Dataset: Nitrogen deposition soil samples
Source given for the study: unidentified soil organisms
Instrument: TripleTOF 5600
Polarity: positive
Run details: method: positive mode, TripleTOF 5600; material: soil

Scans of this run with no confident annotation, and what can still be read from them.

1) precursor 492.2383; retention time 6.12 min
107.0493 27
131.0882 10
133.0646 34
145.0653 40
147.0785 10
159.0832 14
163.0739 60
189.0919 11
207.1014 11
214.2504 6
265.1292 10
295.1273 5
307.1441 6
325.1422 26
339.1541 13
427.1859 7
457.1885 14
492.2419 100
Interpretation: C29H34NO6+; most likely C29H30O6 as [M+NH4]+. No structure assigned. This scan alone may not settle the call.
Peak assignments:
  107.0493 = C7H7O+
  133.0646 = C9H9O+
  145.0653 = C10H9O+
  189.0919 = C12H13O2+
  207.1014 = C12H15O3+
  265.1292 = C14H19NO4+•
  325.1422 = C20H21O4+ (C9H13NO2 lost)
  492.2419 = C29H34NO6+ precursor
Possible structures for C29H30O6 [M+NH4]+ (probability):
  CC(c1ccc(OCC2CO2)cc1)(c1ccc(OCC2CO2)cc1)c1ccc(OCC2CO2)cc1 (11%)
  c1cc(OCC2CO2)ccc1Cc1ccc(OCC2CO2)c(Cc2ccc(OCC3CO3)cc2)c1 (4%)
  not listed (85%)

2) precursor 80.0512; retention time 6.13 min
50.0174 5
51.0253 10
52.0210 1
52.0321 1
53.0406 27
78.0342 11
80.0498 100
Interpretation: Composition C5H6N+; not identified further.

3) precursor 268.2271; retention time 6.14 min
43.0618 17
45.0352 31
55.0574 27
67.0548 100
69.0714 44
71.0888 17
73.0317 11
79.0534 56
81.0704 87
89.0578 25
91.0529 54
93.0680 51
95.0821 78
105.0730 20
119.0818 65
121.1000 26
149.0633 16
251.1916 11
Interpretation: Composition C16H30NO2+; not identified further. This scan alone may not settle the call. Some main peaks are unassigned, so the spectrum may be mixed.

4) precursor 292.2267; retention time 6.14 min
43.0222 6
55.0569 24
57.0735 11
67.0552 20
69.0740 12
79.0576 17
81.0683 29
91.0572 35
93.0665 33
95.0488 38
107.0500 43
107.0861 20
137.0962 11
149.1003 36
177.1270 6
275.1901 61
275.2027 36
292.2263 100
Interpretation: Composition C18H30NO2+; not identified further.

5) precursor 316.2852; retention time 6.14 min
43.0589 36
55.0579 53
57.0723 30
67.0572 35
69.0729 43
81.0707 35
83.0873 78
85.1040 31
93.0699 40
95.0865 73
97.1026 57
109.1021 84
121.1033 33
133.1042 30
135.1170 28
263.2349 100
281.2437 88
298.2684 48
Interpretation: C18H38NO3+; most likely C18H34O3 as [M+NH4]+. No structure assigned. Some main peaks are unassigned, so the spectrum may be mixed.

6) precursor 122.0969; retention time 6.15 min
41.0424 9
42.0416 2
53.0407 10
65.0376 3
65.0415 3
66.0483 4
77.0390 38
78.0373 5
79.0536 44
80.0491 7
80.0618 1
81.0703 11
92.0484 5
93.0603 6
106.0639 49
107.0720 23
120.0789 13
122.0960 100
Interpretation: C8H12N+; most likely C8H11N as [M+H]+. No structure assigned. Class: Pyridines and derivatives. This scan alone may not settle the call.
Peak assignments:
  65.0376 = C5H5+ (C3H7N lost)
  77.0390 = C6H5+ (C2H7N lost)
  79.0536 = C6H7+ (C2H5N lost)
  80.0491 = C5H6N+ (C3H6 lost)
  81.0703 = C6H9+ (C2H3N lost)
  107.0720 = C7H9N+•
  122.0960 = C8H12N+ precursor
Possible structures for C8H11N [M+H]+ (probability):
  2,4,6-Trimethylpyridine, Cc1cc(C)nc(C)c1 (43%)
  2,3,6-trimethylpyridine, Cc1ccc(C)c(C)n1 (6%)
  not listed (51%)

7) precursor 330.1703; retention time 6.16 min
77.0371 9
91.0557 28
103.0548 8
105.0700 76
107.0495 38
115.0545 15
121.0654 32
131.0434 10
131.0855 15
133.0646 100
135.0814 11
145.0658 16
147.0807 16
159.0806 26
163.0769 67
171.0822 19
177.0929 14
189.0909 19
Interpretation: [M+NH4]+ of C19H20O4; a weak lead is c1cc(OCC2CO2)ccc1Cc1ccc(OCC2CO2)cc1 or something close to it. Class: Benzene and substituted derivatives.
Peak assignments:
  103.0548 = C8H7+
  105.0700 = C8H9+
  107.0495 = C7H7O+
  115.0545 = C9H7+
  121.0654 = C8H9O+
  131.0855 = C10H11+ (C9H13NO4 lost)
  133.0646 = C9H9O+ (C10H15NO3 lost)
  135.0814 = C9H11O+ (C10H13NO3 lost)
  145.0658 = C10H9O+ (C9H15NO3 lost)
  147.0807 = C10H11O+ (C9H13NO3 lost)
  159.0806 = C11H11O+ (C8H13NO3 lost)
  189.0909 = C12H13O2+ (C7H11NO2 lost)
Possible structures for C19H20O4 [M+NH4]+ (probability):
  c1cc(OCC2CO2)ccc1Cc1ccc(OCC2CO2)cc1 (31%)
  c1ccc(OCC2CO2)c(Cc2ccccc2OCC2CO2)c1 (12%)
  c1ccc(OCC2CO2)c(Cc2ccc(OCC3CO3)cc2)c1 (7%)
  not listed (50%)

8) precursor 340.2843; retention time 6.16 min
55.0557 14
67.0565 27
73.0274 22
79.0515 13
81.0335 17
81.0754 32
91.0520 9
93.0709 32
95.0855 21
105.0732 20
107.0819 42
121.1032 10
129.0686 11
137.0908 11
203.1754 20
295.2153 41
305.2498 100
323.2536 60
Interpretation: Composition C20H38NO3+; not identified further.

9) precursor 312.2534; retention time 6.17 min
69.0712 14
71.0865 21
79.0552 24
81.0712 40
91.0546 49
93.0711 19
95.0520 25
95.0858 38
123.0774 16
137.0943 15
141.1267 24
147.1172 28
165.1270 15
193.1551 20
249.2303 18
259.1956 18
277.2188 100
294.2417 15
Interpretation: Composition C18H34NO3+; not identified further. This scan alone may not settle the call.

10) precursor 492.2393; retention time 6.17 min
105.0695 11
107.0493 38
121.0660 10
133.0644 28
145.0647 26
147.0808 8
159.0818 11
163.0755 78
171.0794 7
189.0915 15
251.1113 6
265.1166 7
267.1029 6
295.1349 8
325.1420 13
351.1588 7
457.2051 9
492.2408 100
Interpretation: C29H34NO6+; most likely C29H30O6 as [M+NH4]+. No structure assigned.
Peak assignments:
  105.0695 = C8H9+
  107.0493 = C7H7O+
  133.0644 = C9H9O+
  145.0647 = C10H9O+
  147.0808 = C10H11O+
  163.0755 = C10H11O2+
  171.0794 = C12H11O+
  189.0915 = C12H13O2+
  267.1029 = C17H15O3+
  325.1420 = C20H21O4+ (C9H13NO2 lost)
  351.1588 = C22H23O4+ (C7H11NO2 lost)
  492.2408 = C29H34NO6+ precursor
Possible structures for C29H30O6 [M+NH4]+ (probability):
  c1ccc(OCC2CO2)c(Cc2cccc(Cc3ccccc3OCC3CO3)c2OCC2CO2)c1 (9%)
  CC(c1ccc(OCC2CO2)cc1)(c1ccc(OCC2CO2)cc1)c1ccc(OCC2CO2)cc1 (6%)
  c1cc(OCC2CO2)ccc1Cc1ccc(Cc2ccc(OCC3CO3)cc2)c(OCC2CO2)c1 (4%)
  not listed (81%)

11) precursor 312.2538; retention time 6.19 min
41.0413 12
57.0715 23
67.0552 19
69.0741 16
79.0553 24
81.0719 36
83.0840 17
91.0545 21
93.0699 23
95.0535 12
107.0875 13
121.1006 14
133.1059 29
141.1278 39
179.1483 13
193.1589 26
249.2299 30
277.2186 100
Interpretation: Composition C18H34NO3+; not identified further. This scan alone may not settle the call.

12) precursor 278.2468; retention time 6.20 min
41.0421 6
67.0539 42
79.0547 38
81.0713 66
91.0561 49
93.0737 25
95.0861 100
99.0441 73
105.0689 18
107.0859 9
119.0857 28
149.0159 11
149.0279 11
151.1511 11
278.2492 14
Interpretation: Composition C18H32NO+; not identified further. This scan alone may not settle the call.

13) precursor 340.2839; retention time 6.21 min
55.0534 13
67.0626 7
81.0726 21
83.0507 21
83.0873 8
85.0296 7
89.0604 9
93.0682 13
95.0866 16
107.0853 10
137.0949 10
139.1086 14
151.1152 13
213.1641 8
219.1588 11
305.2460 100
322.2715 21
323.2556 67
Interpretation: Composition C20H38NO3+; not identified further. This scan alone may not settle the call.

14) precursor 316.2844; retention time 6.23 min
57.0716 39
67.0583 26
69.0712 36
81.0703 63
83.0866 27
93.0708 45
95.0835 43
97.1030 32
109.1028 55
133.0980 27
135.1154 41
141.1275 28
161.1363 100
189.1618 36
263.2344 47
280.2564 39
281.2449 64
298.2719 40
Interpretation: Tentative composition C18H38NO3+. This scan alone may not settle the call.

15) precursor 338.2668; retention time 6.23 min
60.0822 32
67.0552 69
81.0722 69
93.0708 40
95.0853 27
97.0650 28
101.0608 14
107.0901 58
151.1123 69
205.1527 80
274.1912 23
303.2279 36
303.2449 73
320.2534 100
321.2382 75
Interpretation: Composition C20H36NO3+; not identified further. This scan alone may not settle the call.

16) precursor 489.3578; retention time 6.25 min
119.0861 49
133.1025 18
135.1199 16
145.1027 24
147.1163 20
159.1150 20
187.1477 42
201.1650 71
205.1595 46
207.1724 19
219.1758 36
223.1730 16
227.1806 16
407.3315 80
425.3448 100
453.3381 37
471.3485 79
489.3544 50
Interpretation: C30H49O5+; most likely C30H48O5 as [M+H]+. No structure assigned. Class: Prenol lipids.
Peak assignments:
  119.0861 = C9H11+
  147.1163 = C11H15+
  187.1477 = C14H19+
  201.1650 = C15H21+
  205.1595 = C14H21O+
  219.1758 = C15H23O+
  227.1806 = C17H23+
  407.3315 = C29H43O+ (CH6O4 lost)
  453.3381 = C30H45O3+ (2 H2O lost)
  471.3485 = C30H47O4+ (H2O lost)
  489.3544 = C30H49O5+ precursor

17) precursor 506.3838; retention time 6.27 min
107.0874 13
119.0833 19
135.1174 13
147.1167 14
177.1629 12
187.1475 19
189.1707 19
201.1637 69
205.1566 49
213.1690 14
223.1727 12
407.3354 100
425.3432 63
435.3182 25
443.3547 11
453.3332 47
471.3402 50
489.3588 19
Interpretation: Composition C30H52NO5+; not identified further. This scan alone may not settle the call.

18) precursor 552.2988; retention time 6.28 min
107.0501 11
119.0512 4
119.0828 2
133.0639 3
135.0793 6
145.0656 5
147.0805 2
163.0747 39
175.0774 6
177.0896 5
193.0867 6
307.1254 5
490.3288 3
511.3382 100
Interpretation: Tentative composition C32H42NO7+. This scan alone may not settle the call.

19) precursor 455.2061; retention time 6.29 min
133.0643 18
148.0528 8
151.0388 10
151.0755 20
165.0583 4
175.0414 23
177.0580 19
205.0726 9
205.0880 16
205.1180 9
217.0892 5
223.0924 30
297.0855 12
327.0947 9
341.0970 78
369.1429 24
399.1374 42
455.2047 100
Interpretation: Composition C26H31O7+; not identified further. This scan alone may not settle the call. Some main peaks are unassigned, so the spectrum may be mixed.

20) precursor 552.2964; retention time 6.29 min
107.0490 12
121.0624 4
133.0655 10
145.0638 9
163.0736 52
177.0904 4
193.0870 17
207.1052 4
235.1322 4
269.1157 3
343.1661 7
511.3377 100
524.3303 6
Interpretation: Tentative composition C32H42NO7+. This scan alone may not settle the call. Some main peaks are unassigned, so the spectrum may be mixed.

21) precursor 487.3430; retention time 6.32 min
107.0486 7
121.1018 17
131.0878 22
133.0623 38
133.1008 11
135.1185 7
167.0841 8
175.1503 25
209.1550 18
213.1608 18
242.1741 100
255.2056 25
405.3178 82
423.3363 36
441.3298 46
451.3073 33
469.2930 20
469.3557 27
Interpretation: Composition C30H47O5+; not identified further. This scan alone may not settle the call. Some main peaks are unassigned, so the spectrum may be mixed.

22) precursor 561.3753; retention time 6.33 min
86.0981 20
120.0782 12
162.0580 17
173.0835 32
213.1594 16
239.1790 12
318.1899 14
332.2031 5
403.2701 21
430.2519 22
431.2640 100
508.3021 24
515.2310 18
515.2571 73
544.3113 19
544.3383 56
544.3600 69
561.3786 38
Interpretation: Tentative composition C29H49N6O5+. This scan alone may not settle the call.

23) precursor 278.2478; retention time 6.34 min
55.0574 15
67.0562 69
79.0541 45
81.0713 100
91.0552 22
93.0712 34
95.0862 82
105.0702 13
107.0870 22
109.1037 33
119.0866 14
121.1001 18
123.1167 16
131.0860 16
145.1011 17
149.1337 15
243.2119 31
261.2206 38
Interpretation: Composition C18H32NO+; not identified further. Class: Fatty Acyls.
Peak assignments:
  79.0541 = C6H7+ (C12H25NO lost)
  91.0552 = C7H7+ (C11H25NO lost)
  95.0862 = C7H11+ (C11H21NO lost)
  105.0702 = C8H9+ (C10H23NO lost)
  119.0866 = C9H11+ (C9H21NO lost)
  121.1001 = C9H13+ (C9H19NO lost)
  123.1167 = C9H15+ (C9H17NO lost)
  131.0860 = C10H11+ (C8H21NO lost)
  145.1011 = C11H13+ (C7H19NO lost)
  149.1337 = C11H17+ (C7H15NO lost)
  243.2119 = C18H27+ (H2O + NH3 lost)
  261.2206 = C18H29O+ (NH3 lost)

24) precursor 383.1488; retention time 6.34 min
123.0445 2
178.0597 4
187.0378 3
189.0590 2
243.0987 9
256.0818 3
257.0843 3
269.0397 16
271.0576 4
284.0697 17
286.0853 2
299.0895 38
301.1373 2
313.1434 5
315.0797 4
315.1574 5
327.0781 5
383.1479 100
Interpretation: C22H23O6+; most likely C22H22O6 as [M+H]+. No structure assigned. This scan alone may not settle the call.
Peak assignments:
  123.0445 = C7H7O2+
  187.0378 = C11H7O3+ (C11H16O3 lost)
  284.0697 = C16H12O5+•
  299.0895 = C17H15O5+ (C5H8O lost)
  313.1434 = C19H21O4+ (C3H2O2 lost)
  383.1479 = C22H23O6+ precursor

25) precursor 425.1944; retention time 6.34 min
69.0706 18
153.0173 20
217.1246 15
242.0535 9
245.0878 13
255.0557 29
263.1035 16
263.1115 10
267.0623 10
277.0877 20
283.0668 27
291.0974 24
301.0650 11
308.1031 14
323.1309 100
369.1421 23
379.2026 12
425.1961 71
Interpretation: Tentative composition C25H29O6+. This scan alone may not settle the call.
